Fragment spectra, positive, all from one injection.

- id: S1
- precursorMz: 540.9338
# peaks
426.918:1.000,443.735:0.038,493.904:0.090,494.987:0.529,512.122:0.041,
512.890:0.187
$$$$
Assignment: Likely inorganic or metal-containing ion. Confidence 0.80. RT 10.2 min. Energy setting: 35.

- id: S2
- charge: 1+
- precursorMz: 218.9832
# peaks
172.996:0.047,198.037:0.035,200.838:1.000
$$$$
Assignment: Likely inorganic or metal-containing ion. Confidence 0.65. RT 10.4 min. Energy setting: 35.

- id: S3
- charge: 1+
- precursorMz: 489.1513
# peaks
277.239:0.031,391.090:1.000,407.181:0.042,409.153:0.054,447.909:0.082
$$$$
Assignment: Formula candidates: C24H29N2O5S2+ 0.13. RT 10.5 min. Energy setting: 35.

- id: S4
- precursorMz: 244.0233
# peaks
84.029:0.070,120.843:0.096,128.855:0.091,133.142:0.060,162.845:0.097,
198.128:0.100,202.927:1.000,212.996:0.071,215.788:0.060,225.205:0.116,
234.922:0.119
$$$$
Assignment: Likely inorganic or metal-containing ion. Confidence 0.65. RT 10.6 min. Energy setting: 35.

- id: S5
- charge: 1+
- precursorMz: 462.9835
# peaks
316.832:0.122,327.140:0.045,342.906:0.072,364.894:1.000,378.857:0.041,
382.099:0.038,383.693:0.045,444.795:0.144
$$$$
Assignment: Likely inorganic or metal-containing ion. Confidence 0.65. RT 10.6 min. Energy setting: 35.

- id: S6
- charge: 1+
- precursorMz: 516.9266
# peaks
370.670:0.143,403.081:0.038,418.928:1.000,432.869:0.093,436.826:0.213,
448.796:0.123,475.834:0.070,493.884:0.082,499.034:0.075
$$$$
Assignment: Likely inorganic or metal-containing ion. Confidence 0.65. RT 10.6 min. Energy setting: 35.

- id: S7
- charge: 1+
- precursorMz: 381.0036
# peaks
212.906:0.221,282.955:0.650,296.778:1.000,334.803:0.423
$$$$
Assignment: Likely inorganic or metal-containing ion. Confidence 0.65. RT 10.6 min. Energy setting: 35.

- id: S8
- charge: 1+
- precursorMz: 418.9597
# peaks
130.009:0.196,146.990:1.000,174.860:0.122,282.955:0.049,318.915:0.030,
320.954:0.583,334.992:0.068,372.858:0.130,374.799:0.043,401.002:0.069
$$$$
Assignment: Formula candidates: C11H7N4O10S2+ 0.17. RT 10.7 min. Energy setting: 35.

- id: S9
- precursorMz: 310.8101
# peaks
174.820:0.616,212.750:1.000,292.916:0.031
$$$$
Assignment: Likely inorganic or metal-containing ion. Confidence 0.65. RT 10.7 min. Energy setting: 35.

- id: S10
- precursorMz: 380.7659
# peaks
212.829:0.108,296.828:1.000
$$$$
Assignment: Likely inorganic or metal-containing ion. Confidence 0.65. RT 10.7 min. Energy setting: 35.

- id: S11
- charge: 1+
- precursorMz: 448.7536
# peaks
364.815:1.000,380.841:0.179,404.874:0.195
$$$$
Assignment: Likely inorganic or metal-containing ion. Confidence 0.65. RT 10.8 min. Energy setting: 35.

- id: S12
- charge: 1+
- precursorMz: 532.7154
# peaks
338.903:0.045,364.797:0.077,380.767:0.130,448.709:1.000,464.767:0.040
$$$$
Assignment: Likely inorganic or metal-containing ion. Confidence 0.65. RT 10.8 min. Energy setting: 35.

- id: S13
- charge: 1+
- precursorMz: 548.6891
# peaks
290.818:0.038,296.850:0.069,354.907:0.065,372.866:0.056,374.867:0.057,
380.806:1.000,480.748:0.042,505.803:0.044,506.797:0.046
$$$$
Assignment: Likely inorganic or metal-containing ion. Confidence 0.65. RT 10.9 min. Energy setting: 35.

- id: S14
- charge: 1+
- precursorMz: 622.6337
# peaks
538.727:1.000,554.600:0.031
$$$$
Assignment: Likely inorganic or metal-containing ion. Confidence 0.65. RT 11.0 min. Energy setting: 35.

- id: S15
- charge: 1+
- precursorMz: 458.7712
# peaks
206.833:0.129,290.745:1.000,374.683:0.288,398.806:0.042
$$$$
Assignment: Likely inorganic or metal-containing ion. Confidence 0.80. RT 11.1 min. Energy setting: 35.

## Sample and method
Listed for the study as a whole: Petroselinum crispum, blank sample
Mass spectrometer: LTQ-FT (Thermo Fisher Scientific)
Run details: treatment: cultivation shelf grown; tissue: root; organism: Petroselinum crispum
Project: LC-MS analysis of parsley
